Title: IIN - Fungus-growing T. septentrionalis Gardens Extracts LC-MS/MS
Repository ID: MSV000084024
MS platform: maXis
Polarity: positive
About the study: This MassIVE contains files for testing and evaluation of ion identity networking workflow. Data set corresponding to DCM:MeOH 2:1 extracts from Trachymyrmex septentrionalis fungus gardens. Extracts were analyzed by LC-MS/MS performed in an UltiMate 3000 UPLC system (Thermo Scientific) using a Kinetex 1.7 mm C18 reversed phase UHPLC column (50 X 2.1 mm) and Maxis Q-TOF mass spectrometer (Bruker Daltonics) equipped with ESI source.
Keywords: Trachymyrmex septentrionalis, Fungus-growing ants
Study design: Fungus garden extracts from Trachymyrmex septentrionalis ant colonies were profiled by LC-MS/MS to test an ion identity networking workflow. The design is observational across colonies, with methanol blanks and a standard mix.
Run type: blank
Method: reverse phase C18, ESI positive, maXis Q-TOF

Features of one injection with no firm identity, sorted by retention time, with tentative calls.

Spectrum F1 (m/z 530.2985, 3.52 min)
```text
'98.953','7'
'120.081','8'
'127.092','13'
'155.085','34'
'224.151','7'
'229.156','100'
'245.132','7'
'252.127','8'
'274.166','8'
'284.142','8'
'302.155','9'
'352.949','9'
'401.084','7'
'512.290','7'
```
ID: [M+H]+ of C27H39N5O6; a weak lead is CCC(C)C(NC(=O)C1CCCN1C(=O)C(Cc1ccccc1)NC(=O)C1CCCN1C(=O)CN)C(=O)O or something close to it. A better scan would help confirm this.
Peak formulas, by exact mass: m/z 120.081 C8H10N+; m/z 155.085 C12H11+; m/z 229.156 C11H21N2O3+; m/z 245.132 C19H17+; m/z 512.290 C27H38N5O5+ (loss of H2O)
Chance of each structure for C27H39N5O6 [M+H]+: CCC(C)C(NC(=O)C1CCCN1C(=O)C(Cc1ccccc1)NC(=O)C1CCCN1C(=O)CN)C(=O)O: 0.21; CC(C)CC(NC(=O)C1CCCN1C(=O)C(Cc1ccccc1)NC(=O)C1CCCN1C(=O)CN)C(=O)O: 0.16; CCC(C)C(NC(=O)C1CCCN1C(=O)C(Cc1ccccc1)NC(=O)CNC(=O)C1CCCN1)C(=O)O (in silico): 0.03; not listed: 0.60

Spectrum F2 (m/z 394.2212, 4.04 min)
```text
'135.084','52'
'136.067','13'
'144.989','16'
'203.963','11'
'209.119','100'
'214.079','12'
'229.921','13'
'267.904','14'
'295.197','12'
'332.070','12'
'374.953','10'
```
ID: Best ion formula, uncertain: C21H32NO6+. Some main peaks are unassigned, so the spectrum may be mixed.

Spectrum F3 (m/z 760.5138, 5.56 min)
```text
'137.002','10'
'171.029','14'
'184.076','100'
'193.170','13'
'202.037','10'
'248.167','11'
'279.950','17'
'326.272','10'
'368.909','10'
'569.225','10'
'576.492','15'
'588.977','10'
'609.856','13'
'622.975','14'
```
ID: Likely the lipid PS 34:2 (C40H74NO10P, [M+H]+).
Peak formulas, by exact mass: m/z 171.029 C7H7O5+; m/z 184.076 C12H10NO+

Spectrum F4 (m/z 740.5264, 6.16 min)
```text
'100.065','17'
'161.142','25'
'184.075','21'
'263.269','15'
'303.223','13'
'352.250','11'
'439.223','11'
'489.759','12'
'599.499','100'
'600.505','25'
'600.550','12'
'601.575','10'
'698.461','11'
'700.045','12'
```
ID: Likely formula C41H74NO8P ([M+H]+, ion C41H75NO8P+).
Peak formulas, by exact mass: m/z 352.250 C20H34NO4+; m/z 439.223 C23H36O6P+

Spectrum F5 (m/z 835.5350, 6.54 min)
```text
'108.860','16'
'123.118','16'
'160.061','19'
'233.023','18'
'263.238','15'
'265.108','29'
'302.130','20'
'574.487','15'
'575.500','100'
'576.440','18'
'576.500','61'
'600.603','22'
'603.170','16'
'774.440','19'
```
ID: Likely formula C43H79O13P ([M+H]+, ion C43H80O13P+).
Peak formulas, by exact mass: m/z 123.118 C9H15+; m/z 263.238 C18H31O+; m/z 265.108 C14H17O5+; m/z 575.500 C37H67O4+

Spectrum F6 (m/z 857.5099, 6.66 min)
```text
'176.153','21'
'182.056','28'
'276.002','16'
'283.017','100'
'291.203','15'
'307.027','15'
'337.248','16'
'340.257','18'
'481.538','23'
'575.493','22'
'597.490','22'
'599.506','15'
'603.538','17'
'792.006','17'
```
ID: Best ion formula, uncertain: C43H79NaO13P+. A better scan would help confirm this.
Peak formulas, by exact mass: m/z 481.538 C33H69O+; m/z 603.538 C39H71O4+

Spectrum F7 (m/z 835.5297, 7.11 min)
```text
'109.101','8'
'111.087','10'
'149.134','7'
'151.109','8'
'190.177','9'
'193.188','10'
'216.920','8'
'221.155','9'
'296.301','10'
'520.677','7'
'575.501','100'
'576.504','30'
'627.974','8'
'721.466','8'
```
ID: Likely the lipid PI 34:2 (C43H79O13P, [M+H]+).
Peak formulas, by exact mass: m/z 109.101 C8H13+; m/z 221.155 C14H21O2+; m/z 575.501 C37H67O4+; m/z 721.466 C37H70O11P+

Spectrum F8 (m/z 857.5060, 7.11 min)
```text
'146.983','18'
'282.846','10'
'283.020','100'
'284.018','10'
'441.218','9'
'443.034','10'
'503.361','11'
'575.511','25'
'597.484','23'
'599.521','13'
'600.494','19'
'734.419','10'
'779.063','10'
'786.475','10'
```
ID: A weak lead: PI 34:2, C43H79O13P, [M+Na]+. A better scan would help confirm this.
Peak formulas, by exact mass: m/z 146.983 C4H4O4P+; m/z 599.521 C36H71O6+

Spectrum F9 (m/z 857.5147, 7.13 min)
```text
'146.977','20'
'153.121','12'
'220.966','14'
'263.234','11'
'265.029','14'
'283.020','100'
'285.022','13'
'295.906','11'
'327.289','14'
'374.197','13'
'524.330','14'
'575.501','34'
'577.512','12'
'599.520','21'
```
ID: Likely the lipid PI 34:2 (C43H79O13P, [M+Na]+).
Peak formulas, by exact mass: m/z 263.234 C16H32NaO+; m/z 327.289 C20H39O3+

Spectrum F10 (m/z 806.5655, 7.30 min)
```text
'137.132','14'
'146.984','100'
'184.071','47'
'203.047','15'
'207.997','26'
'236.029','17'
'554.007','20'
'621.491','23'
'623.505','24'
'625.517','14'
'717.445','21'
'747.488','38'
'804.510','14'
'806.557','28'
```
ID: Likely formula C46H80NO8P ([M+H]+, ion C46H81NO8P+).
Peak formulas, by exact mass: m/z 137.132 C10H17+; m/z 146.984 C4H4O4P+; m/z 203.047 C8H12O4P+; m/z 621.491 C41H65O4+

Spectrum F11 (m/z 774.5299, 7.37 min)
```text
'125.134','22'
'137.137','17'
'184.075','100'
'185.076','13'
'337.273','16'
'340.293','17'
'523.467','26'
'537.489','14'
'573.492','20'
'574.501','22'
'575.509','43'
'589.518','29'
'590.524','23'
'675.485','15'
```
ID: A weak lead: PS 35:2, C41H76NO10P, [M+H]+.
Peak formulas, by exact mass: m/z 337.273 C21H37O3+; m/z 537.489 C34H65O4+; m/z 589.518 C38H69O4+; m/z 590.524 C34H73NO4P+

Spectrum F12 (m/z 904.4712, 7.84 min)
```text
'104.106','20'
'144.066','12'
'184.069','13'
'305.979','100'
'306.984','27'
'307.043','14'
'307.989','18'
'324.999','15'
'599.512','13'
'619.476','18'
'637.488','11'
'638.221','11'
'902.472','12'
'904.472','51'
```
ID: Fragments with one fitting formula: 144.066 C6H10NO3+, 104.106 C5H14NO+. Possible markers: 104.106 (choline).

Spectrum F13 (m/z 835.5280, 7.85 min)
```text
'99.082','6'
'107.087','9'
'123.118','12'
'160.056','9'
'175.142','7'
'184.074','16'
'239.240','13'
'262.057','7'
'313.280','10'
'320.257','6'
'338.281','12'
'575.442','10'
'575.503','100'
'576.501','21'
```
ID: Likely formula C43H79O13P ([M+H]+, ion C43H80O13P+).
Peak formulas, by exact mass: m/z 99.082 C6H11O+; m/z 123.118 C9H15+; m/z 575.442 C32H64O6P+; m/z 575.503 C37H67O4+

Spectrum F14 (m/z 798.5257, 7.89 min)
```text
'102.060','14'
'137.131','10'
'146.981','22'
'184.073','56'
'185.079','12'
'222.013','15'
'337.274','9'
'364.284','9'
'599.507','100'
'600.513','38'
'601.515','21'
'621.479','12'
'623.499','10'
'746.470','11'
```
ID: Likely formula C43H76NO10P ([M+H]+, ion C43H77NO10P+). Likely class: Glycerophospholipids.
Peak formulas, by exact mass: m/z 184.073 C5H15NO4P+; m/z 337.274 C21H37O3+; m/z 364.284 C22H38NO3+; m/z 746.470 C42H69NO8P+ (loss of CH8O2)

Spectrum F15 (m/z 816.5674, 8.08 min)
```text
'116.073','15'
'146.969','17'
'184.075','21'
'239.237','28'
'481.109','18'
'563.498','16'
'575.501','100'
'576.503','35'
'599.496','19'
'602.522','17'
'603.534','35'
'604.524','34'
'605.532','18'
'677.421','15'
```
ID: A weak lead: PS 38:2, C44H82NO10P, [M+H]+. A better scan would help confirm this.
Peak formulas, by exact mass: m/z 184.075 C12H10NO+; m/z 239.237 C16H31O+; m/z 575.501 C37H67O4+; m/z 602.522 C35H73NO4P+; m/z 603.534 C39H71O4+

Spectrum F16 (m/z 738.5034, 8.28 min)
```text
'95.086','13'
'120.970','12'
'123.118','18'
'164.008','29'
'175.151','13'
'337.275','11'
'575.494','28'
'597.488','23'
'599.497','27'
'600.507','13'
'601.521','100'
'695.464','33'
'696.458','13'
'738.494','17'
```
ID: Best ion formula, uncertain: C39H74NNaO8P+.
Peak formulas, by exact mass: m/z 95.086 C7H11+; m/z 123.118 C9H15+; m/z 164.008 C2H8NNaO4P+; m/z 337.275 C21H37O3+; m/z 695.464 C37H69NaO8P+ (loss of C2H5N); m/z 696.458 C36H68NNaO8P+ (loss of C3H6)

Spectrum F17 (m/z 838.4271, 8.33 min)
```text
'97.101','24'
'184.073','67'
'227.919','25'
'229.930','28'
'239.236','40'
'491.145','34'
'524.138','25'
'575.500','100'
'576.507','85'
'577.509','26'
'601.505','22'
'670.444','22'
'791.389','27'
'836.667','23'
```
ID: Fragments with one fitting formula: 97.101 C7H13+.

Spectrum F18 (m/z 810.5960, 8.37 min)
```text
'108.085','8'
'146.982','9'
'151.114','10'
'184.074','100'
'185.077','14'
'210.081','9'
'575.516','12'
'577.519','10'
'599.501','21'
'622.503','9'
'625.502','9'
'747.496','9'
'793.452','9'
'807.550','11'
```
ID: Likely the lipid PC 38:4 (C46H84NO8P, [M+H]+).
Peak formulas, by exact mass: m/z 184.074 C5H15NO4P+; m/z 575.516 C34H72O4P+; m/z 577.519 C37H69O4+; m/z 599.501 C39H67O4+

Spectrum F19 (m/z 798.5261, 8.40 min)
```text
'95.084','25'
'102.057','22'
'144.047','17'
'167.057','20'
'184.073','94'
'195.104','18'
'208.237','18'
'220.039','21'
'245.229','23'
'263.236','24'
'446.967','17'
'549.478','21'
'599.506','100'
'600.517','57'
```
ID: Likely formula C43H76NO10P ([M+H]+, ion C43H77NO10P+). Likely class: Glycerophospholipids.
Peak formulas, by exact mass: m/z 95.084 C7H11+; m/z 184.073 C5H15NO4P+; m/z 263.236 C18H31O+

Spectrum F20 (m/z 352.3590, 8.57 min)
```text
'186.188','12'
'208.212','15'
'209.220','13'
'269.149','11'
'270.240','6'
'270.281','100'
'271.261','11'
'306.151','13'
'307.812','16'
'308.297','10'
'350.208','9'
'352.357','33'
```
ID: Likely formula C23H45NO ([M+H]+, ion C23H46NO+). A better scan would help confirm this.
Peak formulas, by exact mass: m/z 270.281 C17H36NO+ (loss of C6H10); m/z 308.297 C20H38NO+ (loss of C3H8); m/z 352.357 C23H46NO+ (precursor)
Chance of each structure for C23H45NO [M+H]+: N-cyclohexylheptadecanamide, CCCCCCCCCCCCCCCCC(=O)NC1CCCCC1: 0.23; CCCCCCCCCCCCCCCC(=O)N(C)C1CCCCC1 (in silico): 0.03; not listed: 0.74

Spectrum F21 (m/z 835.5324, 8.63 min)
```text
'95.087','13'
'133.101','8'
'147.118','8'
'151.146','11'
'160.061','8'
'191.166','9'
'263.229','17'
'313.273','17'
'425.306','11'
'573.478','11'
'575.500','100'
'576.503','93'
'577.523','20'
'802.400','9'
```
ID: Likely the lipid PI 34:2 (C43H79O13P, [M+H]+).
Peak formulas, by exact mass: m/z 133.101 C10H13+; m/z 313.273 C19H37O3+; m/z 425.306 C28H41O3+; m/z 577.523 C37H69O4+

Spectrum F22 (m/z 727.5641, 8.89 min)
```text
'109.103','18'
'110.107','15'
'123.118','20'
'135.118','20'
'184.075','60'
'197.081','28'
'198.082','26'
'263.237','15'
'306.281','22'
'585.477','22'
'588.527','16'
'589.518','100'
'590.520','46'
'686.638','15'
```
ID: Fragments with one fitting formula: 135.118 C10H15+.

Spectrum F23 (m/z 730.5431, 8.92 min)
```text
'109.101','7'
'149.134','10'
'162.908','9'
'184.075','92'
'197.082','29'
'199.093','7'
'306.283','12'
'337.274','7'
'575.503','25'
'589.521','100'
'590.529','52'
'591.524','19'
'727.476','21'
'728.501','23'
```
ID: Ion formula C40H77NO8P+; adduct and structure open. A better scan would help confirm this.
Peak formulas, by exact mass: m/z 109.101 C8H13+; m/z 184.075 C12H10NO+; m/z 197.082 C10H13O4+; m/z 337.274 C21H37O3+; m/z 575.503 C37H67O4+; m/z 589.521 C38H69O4+; m/z 590.529 C34H73NO4P+

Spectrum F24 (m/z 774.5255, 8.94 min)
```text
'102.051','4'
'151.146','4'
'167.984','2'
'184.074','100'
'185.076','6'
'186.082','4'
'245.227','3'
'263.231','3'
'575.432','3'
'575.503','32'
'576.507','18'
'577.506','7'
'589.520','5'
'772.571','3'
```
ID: Likely the lipid PS 35:2 (C41H76NO10P, [M+H]+).
Peak formulas, by exact mass: m/z 184.074 C5H15NO4P+; m/z 575.503 C37H67O4+; m/z 576.507 C33H71NO4P+; m/z 589.520 C38H69O4+

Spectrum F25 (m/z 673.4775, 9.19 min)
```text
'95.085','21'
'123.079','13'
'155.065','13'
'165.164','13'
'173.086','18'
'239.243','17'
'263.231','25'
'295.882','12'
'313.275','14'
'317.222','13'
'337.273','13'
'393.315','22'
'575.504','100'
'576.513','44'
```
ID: Likely formula C37H69O8P ([M+H]+, ion C37H70O8P+).
Peak formulas, by exact mass: m/z 95.085 C7H11+; m/z 165.164 C12H21+; m/z 313.275 C19H37O3+; m/z 317.222 C17H34O3P+; m/z 337.273 C21H37O3+; m/z 393.315 C21H46O4P+; m/z 575.504 C37H67O4+ (loss of H3PO4)

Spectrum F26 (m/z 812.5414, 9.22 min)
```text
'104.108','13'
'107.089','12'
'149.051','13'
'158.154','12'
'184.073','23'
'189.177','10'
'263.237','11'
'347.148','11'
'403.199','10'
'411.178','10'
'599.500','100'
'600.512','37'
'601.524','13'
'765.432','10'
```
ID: A weak lead: PS 38:4, C44H78NO10P, [M+H]+.
Peak formulas, by exact mass: m/z 104.108 C5H14NO+; m/z 158.154 C9H20NO+; m/z 184.073 C5H15NO4P+; m/z 263.237 C18H31O+; m/z 599.500 C39H67O4+

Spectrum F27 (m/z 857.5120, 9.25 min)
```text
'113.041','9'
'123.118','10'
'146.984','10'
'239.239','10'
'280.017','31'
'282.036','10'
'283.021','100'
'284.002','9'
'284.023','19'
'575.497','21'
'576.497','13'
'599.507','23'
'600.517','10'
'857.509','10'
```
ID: Likely the lipid PI 34:2 (C43H79O13P, [M+Na]+).
Peak formulas, by exact mass: m/z 123.118 C9H15+; m/z 146.984 C4H4O4P+; m/z 599.507 C39H67O4+; m/z 857.509 C43H79NaO13P+ (precursor)

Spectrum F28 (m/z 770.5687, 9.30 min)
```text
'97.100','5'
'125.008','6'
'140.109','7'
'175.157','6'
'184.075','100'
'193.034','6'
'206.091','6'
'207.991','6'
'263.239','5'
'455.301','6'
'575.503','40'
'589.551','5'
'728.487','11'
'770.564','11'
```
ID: Best ion formula, uncertain: C43H81NO8P+.
Peak formulas, by exact mass: m/z 97.100 C7H13+; m/z 184.075 C12H10NO+; m/z 263.239 C18H31O+; m/z 575.503 C37H67O4+; m/z 770.564 C43H81NO8P+ (precursor)

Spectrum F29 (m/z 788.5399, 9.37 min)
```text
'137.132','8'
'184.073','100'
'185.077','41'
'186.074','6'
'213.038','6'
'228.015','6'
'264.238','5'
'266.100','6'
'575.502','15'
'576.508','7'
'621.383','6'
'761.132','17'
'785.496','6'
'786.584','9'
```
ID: A weak lead: PC 34:3;O2, C42H78NO10P, [M+H]+.
Peak formulas, by exact mass: m/z 137.132 C10H17+; m/z 184.073 C5H15NO4P+; m/z 213.038 C9H9O6+; m/z 228.015 C8H6NO7+; m/z 575.502 C37H67O4+
